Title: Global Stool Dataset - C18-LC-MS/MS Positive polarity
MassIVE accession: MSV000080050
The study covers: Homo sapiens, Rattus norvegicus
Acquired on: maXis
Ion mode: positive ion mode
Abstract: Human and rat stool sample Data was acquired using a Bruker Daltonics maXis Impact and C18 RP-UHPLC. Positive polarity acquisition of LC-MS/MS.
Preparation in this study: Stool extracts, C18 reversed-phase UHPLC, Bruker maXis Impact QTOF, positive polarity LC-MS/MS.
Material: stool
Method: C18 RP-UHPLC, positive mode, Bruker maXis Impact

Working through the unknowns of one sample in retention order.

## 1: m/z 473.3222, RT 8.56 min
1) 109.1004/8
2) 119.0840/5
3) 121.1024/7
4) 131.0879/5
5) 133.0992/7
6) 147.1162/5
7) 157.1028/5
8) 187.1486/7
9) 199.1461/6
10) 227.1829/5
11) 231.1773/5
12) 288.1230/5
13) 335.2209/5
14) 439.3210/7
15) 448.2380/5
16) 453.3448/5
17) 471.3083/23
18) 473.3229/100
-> The ion is C27H46NaO5+. Another ion of the same compound would help confirm this.

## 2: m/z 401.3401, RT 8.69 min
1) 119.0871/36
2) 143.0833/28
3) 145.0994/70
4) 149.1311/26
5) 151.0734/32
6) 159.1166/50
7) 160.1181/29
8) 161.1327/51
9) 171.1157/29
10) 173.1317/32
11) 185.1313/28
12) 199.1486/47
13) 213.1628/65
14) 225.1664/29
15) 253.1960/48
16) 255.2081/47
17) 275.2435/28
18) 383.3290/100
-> Tentatively 5beta-cholestane-3alpha,7alpha,12alpha,26-tetrol, CC(CO)CCCC(C)C1CCC2C3C(O)CC4CC(O)CCC4(C)C3CC(O)C12C or a related isomer (C27H48O4, [M+H-2H2O]+). Likely class: Steroids and steroid derivatives.
Annotated peaks: 149.1311 C11H17+; 159.1166 C12H15+; 161.1327 C12H17+; 171.1157 C13H15+; 173.1317 C13H17+; 185.1313 C14H17+; 199.1486 C15H19+; 213.1628 C16H21+; 255.2081 C19H27+; 383.3290 C27H43O+
Candidates for C27H48O4 [M+H-2H2O]+, with the chance of each: 5beta-cholestane-3alpha,7alpha,12alpha,26-tetrol, CC(CO)CCCC(C)C1CCC2C3C(O)CC4CC(O)CCC4(C)C3CC(O)C12C (0.10); something else (0.90)

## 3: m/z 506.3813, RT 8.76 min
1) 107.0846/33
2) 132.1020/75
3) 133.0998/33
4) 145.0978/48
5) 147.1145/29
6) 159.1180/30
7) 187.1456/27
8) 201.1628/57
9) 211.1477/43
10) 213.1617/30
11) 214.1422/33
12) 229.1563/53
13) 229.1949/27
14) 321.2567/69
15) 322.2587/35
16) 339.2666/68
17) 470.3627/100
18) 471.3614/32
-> Likely leucinodeoxycholic acid, CC(C)CC(NC(=O)CCC(C)C1CCC2C3CCC4CC(O)CCC4(C)C3CC(O)C12C)C(=O)O or a close isomer (C30H51NO5, [M+H]+). Likely class: Steroids and steroid derivatives.
Annotated peaks: 107.0846 C8H11+; 132.1020 C6H14NO2+; 133.0998 C10H13+; 201.1628 C15H21+; 211.1477 C16H19+; 213.1617 C16H21+; 214.1422 C11H20NO3+; 229.1563 C16H21O+; 229.1949 C17H25+; 322.2587 C16H36NO5+; 470.3627 C30H48NO3+
Candidates for C30H51NO5 [M+H]+, with the chance of each: leucinodeoxycholic acid, CC(C)CC(NC(=O)CCC(C)C1CCC2C3CCC4CC(O)CCC4(C)C3CC(O)C12C)C(=O)O (0.72); Ile-DCA, CCC(C)C(NC(=O)CCC(C)C1CCC2C3CCC4CC(O)CCC4(C)C3CC(O)C12C)C(=O)O (0.03); something else (0.25)

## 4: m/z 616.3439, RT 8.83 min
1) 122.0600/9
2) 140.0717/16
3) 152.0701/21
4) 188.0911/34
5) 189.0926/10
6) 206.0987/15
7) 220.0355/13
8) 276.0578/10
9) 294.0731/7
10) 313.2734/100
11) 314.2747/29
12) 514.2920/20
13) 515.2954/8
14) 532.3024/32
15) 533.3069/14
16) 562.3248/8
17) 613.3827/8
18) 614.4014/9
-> C27H55NO12P+; most likely C27H54NO12P as [M+H]+. No structure assigned. Likely class: Glycerophospholipids.
Annotated peaks: 122.0600 C7H8NO+; 152.0701 C8H10NO2+; 188.0911 C8H14NO4+; 220.0355 C7H11NO5P+; 313.2734 C19H37O3+; 514.2920 C26H45NO7P+; 532.3024 C26H47NO8P+
Candidates for C27H54NO12P [M+H]+, with the chance of each: CCCCCCCCCCCCCCCC(=O)OCC(O)COP(=O)(O)OCCNCC1(O)OCC(O)C(O)C1O (0.41); CCCCCCCCCCCCCCCC(=O)OC(CO)COP(=O)(O)OCCNCC1(O)OCC(O)C(O)C1O (0.13); something else (0.46)

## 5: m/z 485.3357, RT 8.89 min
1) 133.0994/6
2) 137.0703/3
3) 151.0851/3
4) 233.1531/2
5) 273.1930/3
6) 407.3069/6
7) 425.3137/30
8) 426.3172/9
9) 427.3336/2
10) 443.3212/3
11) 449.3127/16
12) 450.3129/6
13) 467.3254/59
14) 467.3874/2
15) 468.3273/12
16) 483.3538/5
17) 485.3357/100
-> C29H45N2O4+; most likely C29H44N2O4 as [M+H]+. No structure assigned. Likely class: Steroids and steroid derivatives.
Annotated peaks: 137.0703 C7H9N2O+; 151.0851 C8H11N2O+; 233.1531 C15H21O2+; 425.3137 C27H41N2O2+; 449.3127 C29H41N2O2+; 467.3254 C29H43N2O3+; 485.3357 C29H45N2O4+ (precursor)
Candidates for C29H44N2O4 [M+H]+, with the chance of each: CC(CCC(=O)Nc1ncccc1O)C1CCC2C3CCC4CC(O)CCC4(C)C3CC(O)C12C (in silico) (0.07); CC(CCC(=O)Nc1ncccc1O)C1CCC2C3C(O)CC4CC(O)CCC4(C)C3CCC12C (in silico) (0.05); CC(CCC(=O)Nc1ncccc1O)C1CCC2C3CC(O)C4CC(O)CCC4(C)C3CCC12C (in silico) (0.03); something else (0.85)

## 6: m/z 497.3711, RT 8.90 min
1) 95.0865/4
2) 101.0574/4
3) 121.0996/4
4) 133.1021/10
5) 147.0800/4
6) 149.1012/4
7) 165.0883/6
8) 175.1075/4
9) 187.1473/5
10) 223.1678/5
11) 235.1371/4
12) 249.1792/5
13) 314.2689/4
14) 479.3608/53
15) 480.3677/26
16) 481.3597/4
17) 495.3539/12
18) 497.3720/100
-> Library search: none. No formula scored well. Neutral losses: H2O to 479.3608.

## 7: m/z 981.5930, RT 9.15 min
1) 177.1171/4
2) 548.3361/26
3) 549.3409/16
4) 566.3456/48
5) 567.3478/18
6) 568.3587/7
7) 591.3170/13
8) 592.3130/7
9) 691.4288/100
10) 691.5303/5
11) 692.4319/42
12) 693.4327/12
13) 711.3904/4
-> Tentative composition C60H82N2NaO8+. Another ion of the same compound would help confirm this.
Annotated peaks: 548.3361 C34H46NO5+

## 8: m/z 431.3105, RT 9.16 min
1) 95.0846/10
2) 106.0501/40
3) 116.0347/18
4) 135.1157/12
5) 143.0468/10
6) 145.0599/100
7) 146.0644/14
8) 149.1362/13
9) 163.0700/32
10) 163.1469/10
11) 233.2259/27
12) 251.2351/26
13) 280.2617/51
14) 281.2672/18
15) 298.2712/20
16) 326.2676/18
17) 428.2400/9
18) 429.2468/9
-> Tentatively N-3-hydroxy-13-methyl-hexadecanoyl glycyl-serine, CC(C)CCCCCCCCCCCC(O)CC(=O)NCC(=O)NC(CO)C(=O)O or a related isomer (C22H42N2O6, [M+H]+). Likely class: Carboxylic acids and derivatives.
Annotated peaks: 95.0846 C7H11+; 106.0501 C3H8NO3+; 116.0347 C4H6NO3+; 135.1157 C10H15+; 145.0599 C5H9N2O3+; 163.0700 C5H11N2O4+; 163.1469 C12H19+; 233.2259 C17H29+; 251.2351 C17H31O+; 280.2617 C18H34NO+; 298.2712 C18H36NO2+; 326.2676 C19H36NO3+
Candidates for C22H42N2O6 [M+H]+, with the chance of each: N-3-hydroxy-13-methyl-hexadecanoyl glycyl-serine, CC(C)CCCCCCCCCCCC(O)CC(=O)NCC(=O)NC(CO)C(=O)O (0.61); CCCCCCCCCCCCCCC(O)CC(=O)NCC(=O)NC(CO)C(=O)O (in silico) (0.04); something else (0.35)

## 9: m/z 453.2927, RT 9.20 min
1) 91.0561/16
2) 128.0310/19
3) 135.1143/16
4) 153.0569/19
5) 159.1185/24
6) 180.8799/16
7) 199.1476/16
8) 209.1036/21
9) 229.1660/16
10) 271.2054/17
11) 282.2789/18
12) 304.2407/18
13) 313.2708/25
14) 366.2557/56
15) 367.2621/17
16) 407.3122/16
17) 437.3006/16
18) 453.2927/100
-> The ion is C22H42N2NaO6+. Another ion of the same compound would help confirm this.

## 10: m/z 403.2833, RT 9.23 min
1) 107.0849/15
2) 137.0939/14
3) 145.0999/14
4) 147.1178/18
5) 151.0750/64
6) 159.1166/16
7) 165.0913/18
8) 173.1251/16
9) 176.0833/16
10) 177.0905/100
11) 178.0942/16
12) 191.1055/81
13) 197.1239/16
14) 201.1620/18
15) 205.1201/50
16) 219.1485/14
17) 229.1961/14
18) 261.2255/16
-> The ion is C25H39O4+. A better scan would help confirm this.
Annotated peaks: 107.0849 C8H11+; 145.0999 C11H13+; 151.0750 C9H11O2+; 159.1166 C12H15+; 165.0913 C10H13O2+; 176.0833 C11H12O2+•; 177.0905 C11H13O2+; 191.1055 C12H15O2+; 201.1620 C15H21+

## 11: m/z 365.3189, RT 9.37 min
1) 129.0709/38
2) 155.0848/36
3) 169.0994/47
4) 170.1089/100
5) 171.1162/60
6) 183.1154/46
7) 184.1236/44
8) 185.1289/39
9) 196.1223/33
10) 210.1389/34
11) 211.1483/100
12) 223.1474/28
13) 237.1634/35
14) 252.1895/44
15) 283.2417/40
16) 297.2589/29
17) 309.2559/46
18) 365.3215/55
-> Tentative composition C27H41+.
Annotated peaks: 155.0848 C12H11+; 169.0994 C13H13+; 170.1089 C13H14+•; 171.1162 C13H15+; 183.1154 C14H15+; 184.1236 C14H16+•; 210.1389 C16H18+•; 211.1483 C16H19+; 223.1474 C17H19+; 237.1634 C18H21+; 283.2417 C21H31+; 309.2559 C23H33+; 365.3215 C27H41+ (precursor)
Candidates, with the chance of each: Cc1cc2c(c3c1C(C(C)CCCC(C)C)CC3)CCC1CC(O)CCC21C as [M+H-H2O]+ (0.09); Cc1c2c(cc3c1CCC1(C)C3CCC1C(C)CCCC(C)C)C=CCC2 as [M+H]+ (0.05); something else (0.86)

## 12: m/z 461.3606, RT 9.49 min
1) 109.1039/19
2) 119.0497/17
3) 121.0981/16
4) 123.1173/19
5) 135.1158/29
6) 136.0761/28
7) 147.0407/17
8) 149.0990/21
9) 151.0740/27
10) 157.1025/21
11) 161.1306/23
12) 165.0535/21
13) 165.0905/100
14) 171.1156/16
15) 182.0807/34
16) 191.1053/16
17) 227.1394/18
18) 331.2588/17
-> The ion is C29H49O4+.

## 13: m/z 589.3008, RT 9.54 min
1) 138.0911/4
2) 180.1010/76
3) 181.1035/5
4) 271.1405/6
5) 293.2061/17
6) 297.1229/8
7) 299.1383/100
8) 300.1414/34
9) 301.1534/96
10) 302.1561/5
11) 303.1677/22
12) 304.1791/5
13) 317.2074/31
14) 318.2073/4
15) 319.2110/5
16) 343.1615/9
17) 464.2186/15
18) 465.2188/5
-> Tentatively C=CC1=C(C)C(Cc2[nH]c(Cc3[nH]c(C=C4NC(=O)C(C)=C4CC)c(C)c3CCC(=O)O)c(CCC(=O)O)c2C)NC1=O or a related isomer (C33H40N4O6, [M+H]+). Likely class: Tetrapyrroles and derivatives.
Annotated peaks: 138.0911 C8H12NO+; 180.1010 C10H14NO2+; 293.2061 C13H29N2O5+; 297.1229 C17H17N2O3+; 299.1383 C17H19N2O3+; 301.1534 C17H21N2O3+; 303.1677 C17H23N2O3+; 304.1791 C20H22N3+; 317.2074 C15H29N2O5+; 343.1615 C14H23N4O6+

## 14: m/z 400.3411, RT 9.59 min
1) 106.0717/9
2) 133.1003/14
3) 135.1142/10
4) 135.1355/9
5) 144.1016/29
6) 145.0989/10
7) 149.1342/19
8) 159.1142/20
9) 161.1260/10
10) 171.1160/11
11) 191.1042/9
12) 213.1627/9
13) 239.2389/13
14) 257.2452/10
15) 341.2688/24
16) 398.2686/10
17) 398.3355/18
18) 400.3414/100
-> The ion is C23H46NO4+.

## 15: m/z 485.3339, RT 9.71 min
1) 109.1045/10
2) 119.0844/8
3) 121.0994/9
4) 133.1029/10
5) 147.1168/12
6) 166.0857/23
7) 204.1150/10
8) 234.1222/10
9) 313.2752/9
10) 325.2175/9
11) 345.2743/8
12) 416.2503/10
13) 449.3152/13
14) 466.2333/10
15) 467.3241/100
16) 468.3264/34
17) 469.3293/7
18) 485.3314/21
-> Tentative composition C29H45N2O4+. A better scan would help confirm this.
Annotated peaks: 119.0844 C9H11+; 147.1168 C11H15+; 166.0857 C9H12NO2+; 345.2743 C18H37N2O4+; 449.3152 C29H41N2O2+; 467.3241 C29H43N2O3+; 485.3314 C29H45N2O4+ (precursor)

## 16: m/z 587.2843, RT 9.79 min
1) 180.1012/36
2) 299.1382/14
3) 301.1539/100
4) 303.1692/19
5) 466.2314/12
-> C33H39N4O6+; most likely C33H38N4O6 as [M+H]+. No structure assigned. Likely class: Tetrapyrroles and derivatives.
Annotated peaks: 180.1012 C10H14NO2+; 299.1382 C17H19N2O3+; 301.1539 C17H21N2O3+; 303.1692 C17H23N2O3+; 466.2314 C26H32N3O5+
Candidates for C33H38N4O6 [M+H]+, with the chance of each: C=CC1=C(C)C(=Cc2[nH]c(Cc3[nH]c(CC4NC(=O)C(C)=C4C=C)c(C)c3CCC(=O)O)c(CCC(=O)O)c2C)NC1=O (0.30); something else (0.70)

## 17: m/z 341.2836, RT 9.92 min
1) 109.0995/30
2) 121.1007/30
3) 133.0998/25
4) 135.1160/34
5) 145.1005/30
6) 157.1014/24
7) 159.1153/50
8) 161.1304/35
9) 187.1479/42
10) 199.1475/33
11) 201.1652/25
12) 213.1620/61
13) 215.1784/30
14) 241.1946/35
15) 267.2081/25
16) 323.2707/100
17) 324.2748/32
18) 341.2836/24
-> C24H37O+; most likely C24H40O3 as [M+H-2H2O]+. No structure assigned. Likely class: Steroids and steroid derivatives.
Annotated peaks: 121.1007 C9H13+; 133.0998 C10H13+; 135.1160 C10H15+; 145.1005 C11H13+; 157.1014 C12H13+; 159.1153 C12H15+; 187.1479 C14H19+; 199.1475 C15H19+; 213.1620 C16H21+; 215.1784 C16H23+; 241.1946 C18H25+; 267.2081 C20H27+; 323.2707 C24H35+; 341.2836 C24H37O+ (precursor)
Candidates, with the chance of each: CC(CCC=O)C1CCC2C3C(O)CC4CCCCC4(C)C3CC(O)C12C as [M+H-2H2O]+ (0.06); CC(CCC=O)C1CCC2C3CCC4CC(=O)CCC4(C)C3CCC12C as [M+H-H2O]+ (0.05); Lithocholic acid, CC(CCC(=O)O)C1CCC2C3CCC4CC(O)CCC4(C)C3CCC12C as [M+H-2H2O]+ (0.04); CC(CCC=O)C1CCC2C3CC(O)C4CC(O)CCC4(C)C3CCC12C as [M+H-2H2O]+ (0.03); something else (0.82)

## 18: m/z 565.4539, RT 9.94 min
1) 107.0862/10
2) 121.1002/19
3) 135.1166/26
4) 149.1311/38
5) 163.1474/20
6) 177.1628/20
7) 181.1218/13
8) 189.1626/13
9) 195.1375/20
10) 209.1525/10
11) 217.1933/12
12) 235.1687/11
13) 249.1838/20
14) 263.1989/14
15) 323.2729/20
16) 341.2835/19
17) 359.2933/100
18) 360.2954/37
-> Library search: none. No formula scored well. By mass alone: 163.1474 C12H19+, 149.1311 C11H17+, 135.1166 C10H15+, 121.1002 C9H13+.

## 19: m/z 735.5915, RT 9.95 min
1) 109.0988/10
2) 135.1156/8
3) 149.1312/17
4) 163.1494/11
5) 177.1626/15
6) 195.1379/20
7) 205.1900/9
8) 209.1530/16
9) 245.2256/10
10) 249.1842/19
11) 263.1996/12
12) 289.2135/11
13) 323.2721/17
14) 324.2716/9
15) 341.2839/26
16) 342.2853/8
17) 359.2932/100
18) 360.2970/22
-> Tentatively CC(CCC(=O)OC1CCC2(C)C(CCC3C2CCC2(C)C(C(C)CCC(=O)O)CCC32)C1)C1CCC2C3CCC4CC(O)CCC4(C)C3CCC12C or a related isomer (C48H78O5, [M+H]+).
Annotated peaks: 135.1156 C10H15+; 149.1312 C11H17+; 177.1626 C13H21+; 195.1379 C12H19O2+; 209.1530 C13H21O2+; 245.2256 C18H29+; 249.1842 C16H25O2+; 263.1996 C17H27O2+; 289.2135 C19H29O2+; 323.2721 C24H35+; 341.2839 C24H37O+; 359.2932 C24H39O2+
Candidates for C48H78O5 [M+H]+, with the chance of each: CC(CCC(=O)OC1CCC2(C)C(CCC3C2CCC2(C)C(C(C)CCC(=O)O)CCC32)C1)C1CCC2C3CCC4CC(O)CCC4(C)C3CCC12C (0.25); CC(CCC(=O)OC(=O)CCC(C)C1CCC2C3CCC4CC(O)CCC4(C)C3CCC12C)C1CCC2C3CCC4CC(O)CCC4(C)C3CCC12C (0.04); something else (0.71)

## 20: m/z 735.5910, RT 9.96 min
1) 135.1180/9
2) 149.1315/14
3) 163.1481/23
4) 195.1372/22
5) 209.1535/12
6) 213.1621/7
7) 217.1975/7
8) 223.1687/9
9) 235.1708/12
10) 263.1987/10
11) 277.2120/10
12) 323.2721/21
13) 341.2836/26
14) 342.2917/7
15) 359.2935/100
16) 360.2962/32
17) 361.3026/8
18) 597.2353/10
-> Tentatively CC(CCC(=O)OC1CCC2(C)C(CCC3C2CCC2(C)C(C(C)CCC(=O)O)CCC32)C1)C1CCC2C3CCC4CC(O)CCC4(C)C3CCC12C or a related isomer (C48H78O5, [M+H]+).
Annotated peaks: 149.1315 C11H17+; 163.1481 C12H19+; 195.1372 C12H19O2+; 209.1535 C13H21O2+; 213.1621 C16H21+; 223.1687 C14H23O2+; 263.1987 C17H27O2+; 323.2721 C24H35+; 341.2836 C24H37O+; 359.2935 C24H39O2+
Candidates for C48H78O5 [M+H]+, with the chance of each: CC(CCC(=O)OC1CCC2(C)C(CCC3C2CCC2(C)C(C(C)CCC(=O)O)CCC32)C1)C1CCC2C3CCC4CC(O)CCC4(C)C3CCC12C (0.25); CC(CCC(=O)OC(=O)CCC(C)C1CCC2C3CCC4CC(O)CCC4(C)C3CCC12C)C1CCC2C3CCC4CC(O)CCC4(C)C3CCC12C (0.04); something else (0.71)

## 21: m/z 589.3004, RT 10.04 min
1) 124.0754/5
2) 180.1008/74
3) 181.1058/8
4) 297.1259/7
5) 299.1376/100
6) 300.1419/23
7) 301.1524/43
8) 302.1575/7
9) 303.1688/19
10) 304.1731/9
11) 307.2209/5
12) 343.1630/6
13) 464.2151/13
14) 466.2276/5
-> Tentatively C=CC1=C(C)C(Cc2[nH]c(Cc3[nH]c(C=C4NC(=O)C(C)=C4CC)c(C)c3CCC(=O)O)c(CCC(=O)O)c2C)NC1=O or a related isomer (C33H40N4O6, [M+H]+). Likely class: Tetrapyrroles and derivatives.
Annotated peaks: 124.0754 C7H10NO+; 180.1008 C10H14NO2+; 297.1259 C22H17O+; 299.1376 C17H19N2O3+; 301.1524 C17H21N2O3+; 303.1688 C17H23N2O3+; 307.2209 C14H31N2O5+; 343.1630 C19H23N2O4+; 464.2151 C26H30N3O5+

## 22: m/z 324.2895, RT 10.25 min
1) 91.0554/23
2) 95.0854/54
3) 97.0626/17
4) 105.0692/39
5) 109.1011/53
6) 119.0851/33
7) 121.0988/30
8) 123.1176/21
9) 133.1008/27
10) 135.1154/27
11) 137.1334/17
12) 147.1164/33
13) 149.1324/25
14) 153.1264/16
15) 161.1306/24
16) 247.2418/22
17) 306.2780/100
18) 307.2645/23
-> A weak lead: NAE 18:2, C20H37NO2, [M+H]+.
Annotated peaks: 95.0854 C7H11+; 105.0692 C8H9+; 109.1011 C8H13+; 119.0851 C9H11+; 133.1008 C10H13+; 135.1154 C10H15+; 147.1164 C11H15+; 149.1324 C11H17+; 153.1264 C10H17O+; 247.2418 C18H31+; 306.2780 C20H36NO+

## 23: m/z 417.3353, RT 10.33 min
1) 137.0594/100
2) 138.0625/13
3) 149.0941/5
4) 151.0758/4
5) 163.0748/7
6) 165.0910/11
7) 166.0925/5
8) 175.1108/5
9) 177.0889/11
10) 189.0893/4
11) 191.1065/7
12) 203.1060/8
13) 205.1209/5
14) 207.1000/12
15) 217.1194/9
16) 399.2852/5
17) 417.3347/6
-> Tentative composition C27H45O3+.
Annotated peaks: 137.0594 C8H9O2+; 163.0748 C10H11O2+; 165.0910 C10H13O2+; 175.1108 C12H15O+; 189.0893 C12H13O2+; 191.1065 C12H15O2+; 203.1060 C13H15O2+; 205.1209 C13H17O2+; 207.1000 C12H15O3+

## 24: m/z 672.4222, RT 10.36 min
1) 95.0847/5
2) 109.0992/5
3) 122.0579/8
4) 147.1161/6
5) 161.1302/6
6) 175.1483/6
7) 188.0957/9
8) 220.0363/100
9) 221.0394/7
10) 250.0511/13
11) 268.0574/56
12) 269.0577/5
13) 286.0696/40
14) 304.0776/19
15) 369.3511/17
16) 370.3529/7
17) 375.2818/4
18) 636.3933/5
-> Tentative composition C35H63NO9P+.
Annotated peaks: 95.0847 C7H11+; 147.1161 C11H15+; 175.1483 C13H19+; 220.0363 C7H11NO5P+; 268.0574 C8H15NO7P+; 286.0696 C15H12NO5+; 304.0776 C8H19NO9P+; 369.3511 C27H45+

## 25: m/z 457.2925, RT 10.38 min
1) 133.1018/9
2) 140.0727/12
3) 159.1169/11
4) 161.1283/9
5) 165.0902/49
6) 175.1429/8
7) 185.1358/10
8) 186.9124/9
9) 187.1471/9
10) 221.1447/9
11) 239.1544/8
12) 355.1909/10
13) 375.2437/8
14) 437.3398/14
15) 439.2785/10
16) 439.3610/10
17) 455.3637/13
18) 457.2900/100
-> Tentative composition C28H41O5+.
